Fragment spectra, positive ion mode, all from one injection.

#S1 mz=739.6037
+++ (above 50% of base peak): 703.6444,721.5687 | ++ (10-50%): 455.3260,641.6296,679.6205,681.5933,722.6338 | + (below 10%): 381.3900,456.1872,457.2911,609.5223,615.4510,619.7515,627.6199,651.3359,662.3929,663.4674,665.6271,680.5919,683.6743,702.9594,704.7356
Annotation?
Best ion formula, uncertain: C42H84NaO8+. This ion alone may not settle the call. Some main peaks are unassigned, so the spectrum may be mixed. Elutes at 1843 s.

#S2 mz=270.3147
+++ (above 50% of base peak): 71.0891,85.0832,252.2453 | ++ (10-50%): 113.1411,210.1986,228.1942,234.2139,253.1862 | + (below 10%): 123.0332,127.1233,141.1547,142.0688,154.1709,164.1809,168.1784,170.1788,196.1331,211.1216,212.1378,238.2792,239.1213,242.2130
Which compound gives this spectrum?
Best ion formula, uncertain: C18H40N+. Some main peaks are unassigned, so the spectrum may be mixed. Elutes at 1859 s.

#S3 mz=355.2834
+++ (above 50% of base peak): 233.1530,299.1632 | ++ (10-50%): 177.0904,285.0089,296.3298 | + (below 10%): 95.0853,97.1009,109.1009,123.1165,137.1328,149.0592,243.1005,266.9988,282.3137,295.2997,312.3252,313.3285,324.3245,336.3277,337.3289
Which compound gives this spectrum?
Best ion formula, uncertain: C21H39O4+. The call may need more than this one scan. Elutes at 1867 s.

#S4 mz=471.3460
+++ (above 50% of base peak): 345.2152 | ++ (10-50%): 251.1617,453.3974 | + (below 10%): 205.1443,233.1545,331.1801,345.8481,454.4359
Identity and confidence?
Composition C30H47O4+; not identified further. A better scan would help confirm this. Some main peaks are unassigned, so the spectrum may be mixed. Elutes at 1870 s.

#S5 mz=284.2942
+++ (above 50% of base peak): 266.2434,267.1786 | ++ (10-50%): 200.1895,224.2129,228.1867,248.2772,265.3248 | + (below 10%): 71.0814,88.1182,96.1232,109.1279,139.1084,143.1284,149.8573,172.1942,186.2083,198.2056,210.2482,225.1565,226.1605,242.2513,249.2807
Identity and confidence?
Best ion formula, uncertain: C18H38NO+. Elutes at 1873 s.

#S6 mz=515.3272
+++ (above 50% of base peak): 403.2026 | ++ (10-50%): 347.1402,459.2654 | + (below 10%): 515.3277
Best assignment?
Likely formula C31H47O4P ([M+H]+, ion C31H48O4P+). Elutes at 1874 s.
Peak assignments: 347.1402 C19H24O4P+ | 403.2026 C23H32O4P+ | 459.2654 C27H40O4P+ (C4H8 lost) | 515.3277 precursor

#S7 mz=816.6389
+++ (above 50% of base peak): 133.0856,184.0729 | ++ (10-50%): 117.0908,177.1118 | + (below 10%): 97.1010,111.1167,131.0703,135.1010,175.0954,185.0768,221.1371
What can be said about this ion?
Small ions: 111.1167 C8H15+, 97.1010 C7H13+. Elutes at 1875 s.

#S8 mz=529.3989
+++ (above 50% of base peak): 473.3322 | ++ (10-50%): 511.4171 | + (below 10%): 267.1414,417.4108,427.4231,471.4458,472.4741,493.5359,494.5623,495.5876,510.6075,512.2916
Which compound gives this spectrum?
Composition C32H53N2O4+; not identified further. This ion alone may not settle the call. Some main peaks are unassigned, so the spectrum may be mixed. Elutes at 1881 s.

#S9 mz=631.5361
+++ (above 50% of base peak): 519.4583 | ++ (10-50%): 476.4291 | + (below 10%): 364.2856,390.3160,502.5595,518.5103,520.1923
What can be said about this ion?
Likely inorganic or metal-containing ion. A better scan would help confirm this. Elutes at 1883 s.

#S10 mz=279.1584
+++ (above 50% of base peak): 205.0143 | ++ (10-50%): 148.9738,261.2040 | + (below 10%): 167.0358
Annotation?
Composition C16H23O4+; not identified further. A better scan would help confirm this. Some main peaks are unassigned, so the spectrum may be mixed. Elutes at 1885 s.

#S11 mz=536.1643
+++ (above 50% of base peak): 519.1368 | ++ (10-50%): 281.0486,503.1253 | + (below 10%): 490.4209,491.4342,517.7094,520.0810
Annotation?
Likely siloxane background ion. A better scan would help confirm this. Elutes at 1886 s.

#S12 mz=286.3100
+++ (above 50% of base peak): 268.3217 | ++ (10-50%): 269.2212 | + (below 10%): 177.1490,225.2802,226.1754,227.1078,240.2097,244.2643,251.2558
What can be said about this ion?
Best ion formula, uncertain: C18H40NO+. A better scan would help confirm this. Some main peaks are unassigned, so the spectrum may be mixed. Elutes at 1893 s.

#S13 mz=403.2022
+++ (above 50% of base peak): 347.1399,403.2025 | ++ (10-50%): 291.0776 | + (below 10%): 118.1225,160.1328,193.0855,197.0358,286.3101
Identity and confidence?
Best ion formula, uncertain: C23H32O4P+. Elutes at 1893 s.
Peak assignments: 197.0358 C9H10O3P+ | 291.0776 C15H16O4P+ | 347.1399 C19H24O4P+ (C4H8 lost) | 403.2025 precursor
Structure candidates for C23H31O4P [M+H]+, most likely first: Cc1cc2c(c(C(C)(C)C)c1)OP(=O)(O)Oc1c(cc(C)cc1C(C)(C)C)C2 (16%) | none of these (84%)

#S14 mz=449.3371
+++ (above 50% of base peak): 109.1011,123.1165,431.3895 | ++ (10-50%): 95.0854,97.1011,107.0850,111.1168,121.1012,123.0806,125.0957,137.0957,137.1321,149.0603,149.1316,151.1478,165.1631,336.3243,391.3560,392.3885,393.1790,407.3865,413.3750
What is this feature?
Small ions: 165.1631 C12H21+, 151.1478 C11H19+, 149.1316 C11H17+, 137.1321 C10H17+, 123.1165 C9H15+, 123.0806 C8H11O+, 121.1012 C9H13+, 111.1168 C8H15+, 109.1011 C8H13+, 107.0850 C8H11+, 97.1011 C7H13+, 95.0854 C7H11+. Elutes at 1899 s.

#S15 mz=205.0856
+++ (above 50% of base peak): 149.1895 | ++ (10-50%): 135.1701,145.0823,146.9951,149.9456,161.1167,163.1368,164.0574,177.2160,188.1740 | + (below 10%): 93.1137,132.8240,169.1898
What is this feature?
Best ion formula, uncertain: C12H13O3+. A better scan would help confirm this. Some main peaks are unassigned, so the spectrum may be mixed. Elutes at 1903 s.

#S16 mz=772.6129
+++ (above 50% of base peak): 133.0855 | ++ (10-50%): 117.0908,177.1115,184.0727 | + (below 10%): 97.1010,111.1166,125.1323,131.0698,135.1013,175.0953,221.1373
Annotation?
Small ions: 111.1166 C8H15+, 97.1010 C7H13+. Elutes at 1907 s.

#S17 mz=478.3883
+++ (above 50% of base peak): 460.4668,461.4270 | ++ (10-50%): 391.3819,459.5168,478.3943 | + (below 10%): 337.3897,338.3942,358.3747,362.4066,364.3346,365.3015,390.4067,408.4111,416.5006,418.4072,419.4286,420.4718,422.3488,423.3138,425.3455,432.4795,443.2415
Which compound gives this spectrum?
Best ion formula, uncertain: C29H52NO4+. A better scan would help confirm this. Some main peaks are unassigned, so the spectrum may be mixed. Elutes at 1921 s.

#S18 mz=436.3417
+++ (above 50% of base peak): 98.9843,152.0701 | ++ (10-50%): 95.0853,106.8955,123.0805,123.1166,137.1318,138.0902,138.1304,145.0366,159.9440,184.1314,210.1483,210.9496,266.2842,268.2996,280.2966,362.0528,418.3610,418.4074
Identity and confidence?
Best ion formula, uncertain: C26H46NO4+. Elutes at 1922 s.
Peak assignments: 95.0853 C7H11+ | 123.0805 C8H11O+ | 123.1166 C9H15+ | 137.1318 C10H17+ | 138.0902 C8H12NO+ | 152.0701 C8H10NO2+ | 210.1483 C12H20NO2+ | 266.2842 C18H36N+ | 268.2996 C18H38N+

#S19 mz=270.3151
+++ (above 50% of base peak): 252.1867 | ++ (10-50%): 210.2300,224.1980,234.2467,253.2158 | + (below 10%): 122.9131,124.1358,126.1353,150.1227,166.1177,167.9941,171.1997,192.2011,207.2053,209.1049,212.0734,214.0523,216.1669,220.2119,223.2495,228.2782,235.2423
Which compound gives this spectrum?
Best ion formula, uncertain: C18H40N+. Some main peaks are unassigned, so the spectrum may be mixed. Elutes at 1925 s.

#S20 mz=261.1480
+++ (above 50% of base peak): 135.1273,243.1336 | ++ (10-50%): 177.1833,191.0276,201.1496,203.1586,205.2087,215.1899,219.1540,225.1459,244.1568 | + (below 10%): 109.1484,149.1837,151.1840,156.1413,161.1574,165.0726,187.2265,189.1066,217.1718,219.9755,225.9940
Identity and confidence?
Composition C16H21O3+; not identified further. A better scan would help confirm this. Some main peaks are unassigned, so the spectrum may be mixed. Elutes at 1931 s.

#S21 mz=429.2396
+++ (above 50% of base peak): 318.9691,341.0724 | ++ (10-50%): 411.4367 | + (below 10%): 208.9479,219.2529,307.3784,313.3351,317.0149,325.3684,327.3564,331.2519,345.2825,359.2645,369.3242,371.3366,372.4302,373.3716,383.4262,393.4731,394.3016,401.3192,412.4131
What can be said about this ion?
Likely siloxane background ion. A better scan would help confirm this. Elutes at 1933 s.

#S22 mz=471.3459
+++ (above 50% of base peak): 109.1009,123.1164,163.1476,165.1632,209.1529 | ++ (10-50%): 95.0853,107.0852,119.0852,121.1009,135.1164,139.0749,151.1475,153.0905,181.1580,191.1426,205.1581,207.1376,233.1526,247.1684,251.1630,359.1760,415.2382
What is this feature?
Likely formula C30H46O4 ([M+H]+, ion C30H47O4+). Elutes at 1934 s.
Peak assignments: 95.0853 C7H11+ | 107.0852 C8H11+ | 109.1009 C8H13+ | 119.0852 C9H11+ | 121.1009 C9H13+ | 123.1164 C9H15+ | 135.1164 C10H15+ | 139.0749 C8H11O2+ | 151.1475 C11H19+ | 153.0905 C9H13O2+ | 163.1476 C12H19+ | 165.1632 C12H21+ | 181.1580 C12H21O+ | 191.1426 C13H19O+ | 205.1581 C14H21O+ | 207.1376 C13H19O2+ | 209.1529 C13H21O2+ | 233.1526 C15H21O2+ | 247.1684 C16H23O2+ | 251.1630 C15H23O3+

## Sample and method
Species: Homo sapiens
MS platform: LTQ Orbitrap Velos
Sample metadata: time: 48 h; treatment: icMERS-CoV infection; method: lipidomics LC-MS/MS, HSST3 column, positive mode; material: primary lung fibroblasts
Title: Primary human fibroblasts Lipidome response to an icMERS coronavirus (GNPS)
